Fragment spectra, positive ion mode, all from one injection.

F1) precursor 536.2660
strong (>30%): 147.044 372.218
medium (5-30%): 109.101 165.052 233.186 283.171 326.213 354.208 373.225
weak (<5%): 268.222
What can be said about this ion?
Ranked ion formulas (unconfirmed): C26H43NNaO7S+ (score 0.17, explains 100%). RT = 4.6 min

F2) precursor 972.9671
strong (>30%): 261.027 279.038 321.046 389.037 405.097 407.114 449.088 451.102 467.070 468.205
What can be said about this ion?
Unknown. RT = 4.3 min

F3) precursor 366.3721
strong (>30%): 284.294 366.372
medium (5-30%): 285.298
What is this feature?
Likely N-cyclohexyloctadecanamide, CCCCCCCCCCCCCCCCCC(=O)NC1CCCCC1 or a close isomer (C24H47NO, [M+H]+). Likely class: Fatty Acyls. RT = 9.0 min.
Assigned peaks: 366.372: precursor | 284.294: C18H38NO+ (C6H10 lost)
Candidates for C24H47NO [M+H]+, with the chance of each: N-cyclohexyloctadecanamide, CCCCCCCCCCCCCCCCCC(=O)NC1CCCCC1, p=0.78 | something else, p=0.22

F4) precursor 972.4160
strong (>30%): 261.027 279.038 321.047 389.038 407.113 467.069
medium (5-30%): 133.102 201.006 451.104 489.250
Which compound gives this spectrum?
Fragments with one fitting formula: 133.102 C10H13+. RT = 4.4 min

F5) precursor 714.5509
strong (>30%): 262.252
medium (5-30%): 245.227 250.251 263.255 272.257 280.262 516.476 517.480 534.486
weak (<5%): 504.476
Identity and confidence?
Tentatively the lipid HexCer 34:2;O3 (C40H75NO9, [M+H]+). RT = 8.7 min.
Assigned peaks: 534.486: C34H64NO3+ (C6H12O6 lost) | 516.476: C34H62NO2+ (C6H14O7 lost) | 504.476: C33H62NO2+ | 280.262: C18H34NO+ | 272.257: C16H34NO2+ | 262.252: C18H32N+ | 250.251: C17H32N+ | 245.227: C18H29+

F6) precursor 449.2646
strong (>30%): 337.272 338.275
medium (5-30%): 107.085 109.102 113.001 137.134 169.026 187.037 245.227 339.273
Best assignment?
[M+H]+ of C22H41O7P; a weak lead is CCCCCC=CCC=CCCCCCCCC(=O)OCC(O)COP(=O)(O)OC or something close to it. Likely class: Glycerophospholipids. RT = 6.1 min.
Assigned peaks: 337.272: C21H37O3+ (CH5O4P lost) | 245.227: C18H29+ | 187.037: C4H12O6P+ | 169.026: C4H10O5P+ | 113.001: CH6O4P+ | 109.102: C8H13+ | 107.085: C8H11+
Candidates for C22H41O7P [M+H]+, with the chance of each: CCCCCC=CCC=CCCCCCCCC(=O)OCC(O)COP(=O)(O)OC, p=0.59 | CCCCCC=CCC=CCCCCCCCC(=O)OC(CO)COP(=O)(O)OC (in silico), p=0.04 | something else, p=0.37

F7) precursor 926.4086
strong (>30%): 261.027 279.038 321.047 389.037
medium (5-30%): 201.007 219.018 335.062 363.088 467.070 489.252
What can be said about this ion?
Unassigned. RT = 4.3 min

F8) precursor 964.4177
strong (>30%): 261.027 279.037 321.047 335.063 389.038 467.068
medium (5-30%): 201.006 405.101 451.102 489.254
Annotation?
Unknown. RT = 4.5 min

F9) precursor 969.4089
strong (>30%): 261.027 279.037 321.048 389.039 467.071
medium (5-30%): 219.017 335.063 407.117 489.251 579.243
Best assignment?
Unknown. RT = 4.3 min

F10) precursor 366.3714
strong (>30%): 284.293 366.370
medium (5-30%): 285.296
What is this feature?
[M+H]+ of C24H47NO; a weak lead is N-cyclohexyloctadecanamide, CCCCCCCCCCCCCCCCCC(=O)NC1CCCCC1 or something close to it. RT = 9.0 min.
Assigned peaks: 366.370: precursor | 284.293: C18H38NO+ (C6H10 lost)
Candidates for C24H47NO [M+H]+, with the chance of each: N-cyclohexyloctadecanamide, CCCCCCCCCCCCCCCCCC(=O)NC1CCCCC1, p=0.66 | something else, p=0.34

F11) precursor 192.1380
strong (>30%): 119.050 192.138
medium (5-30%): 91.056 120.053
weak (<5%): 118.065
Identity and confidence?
Composition C12H18NO+; not identified further. Likely class: Benzene and substituted derivatives. This scan alone may not settle the call. RT = 4.1 min.
Assigned peaks: 192.138: precursor | 119.050: C8H7O+ (C4H11N lost) | 118.065: C8H8N+ (C4H10O lost)

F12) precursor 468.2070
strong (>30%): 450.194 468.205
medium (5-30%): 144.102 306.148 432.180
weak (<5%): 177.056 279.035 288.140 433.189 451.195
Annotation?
Ion formula probably C19H34NO12+. RT = 4.1 min.
Assigned peaks: 468.205: precursor | 450.194: C19H32NO11+ (H2O lost) | 279.035: C9H11O10+ (C10H23NO2 lost) | 177.056: C10H9O3+ | 144.102: C7H14NO2+

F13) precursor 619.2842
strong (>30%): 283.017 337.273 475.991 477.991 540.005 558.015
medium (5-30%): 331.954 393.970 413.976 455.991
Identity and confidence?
Composition C27H49NaO12P+; not identified further. This scan alone may not settle the call. Some main peaks are unassigned, so the spectrum may be mixed. RT = 5.3 min

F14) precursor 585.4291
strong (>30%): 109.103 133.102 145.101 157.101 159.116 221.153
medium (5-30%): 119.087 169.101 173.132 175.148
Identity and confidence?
Composition C40H57O3+; not identified further. Likely class: Prenol lipids. RT = 7.9 min.
Assigned peaks: 221.153: C14H21O2+ | 175.148: C13H19+ | 173.132: C13H17+ | 169.101: C13H13+ | 159.116: C12H15+ | 157.101: C12H13+ | 145.101: C11H13+ | 133.102: C10H13+

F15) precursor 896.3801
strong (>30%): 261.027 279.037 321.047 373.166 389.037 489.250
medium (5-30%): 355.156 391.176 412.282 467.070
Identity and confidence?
Unknown. RT = 4.2 min

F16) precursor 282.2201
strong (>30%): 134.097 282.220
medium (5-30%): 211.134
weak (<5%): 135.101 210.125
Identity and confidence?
[M+H]+ of C20H27N; best candidate, uncertain: N-phenyl-4-(2,4,4-trimethylpentan-2-yl)aniline, CC(C)(C)CC(C)(C)c1ccc(Nc2ccccc2)cc1. Likely class: Benzene and substituted derivatives. RT = 7.6 min.
Assigned peaks: 282.220: precursor | 134.097: C9H12N+ (C11H16 lost)
Candidates for C20H27N [M+H]+, with the chance of each: N-phenyl-4-(2,4,4-trimethylpentan-2-yl)aniline, CC(C)(C)CC(C)(C)c1ccc(Nc2ccccc2)cc1, p=0.58 | DBDPA, CC(C)(C)c1ccc(Nc2ccc(C(C)(C)C)cc2)cc1, p=0.10 | 4-(2-methylheptan-2-yl)-N-phenylaniline, CCCCCC(C)(C)c1ccc(Nc2ccccc2)cc1, p=0.06 | something else, p=0.26

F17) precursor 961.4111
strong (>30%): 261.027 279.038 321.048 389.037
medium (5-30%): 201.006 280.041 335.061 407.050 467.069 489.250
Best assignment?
Not annotated. RT = 4.5 min

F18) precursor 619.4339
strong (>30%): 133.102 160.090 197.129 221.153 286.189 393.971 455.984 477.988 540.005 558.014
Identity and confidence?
Composition C40H59O5+; not identified further. This scan alone may not settle the call. Some main peaks are unassigned, so the spectrum may be mixed. RT = 7.3 min

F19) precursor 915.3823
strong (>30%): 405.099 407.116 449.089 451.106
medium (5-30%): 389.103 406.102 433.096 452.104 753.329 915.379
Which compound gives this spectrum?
Losses from the precursor: C6H10O5 to 753.329. RT = 4.0 min

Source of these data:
Organism: Capsicum annuum
Instrument: maXis
Sample metadata: method: maXis QTOF, C18, positive mode; material: fruit
Study: 3D Nightshade MaXis
